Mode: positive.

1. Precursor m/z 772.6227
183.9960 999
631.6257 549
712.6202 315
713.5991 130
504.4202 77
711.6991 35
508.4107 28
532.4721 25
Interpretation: Best ion formula, uncertain: C44H87NO7P+. This scan alone may not settle the call. Retention 23.1 min.

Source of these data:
Species: Homo sapiens
Mass spectrometer: LTQ Orbitrap Velos
Genotype: ZIKV NS4B expression
Material: cultured cells (lipid extract)
Strain: HEK293T cell line
Method: positive ion mode lipidomics, LC-MS/MS
Title: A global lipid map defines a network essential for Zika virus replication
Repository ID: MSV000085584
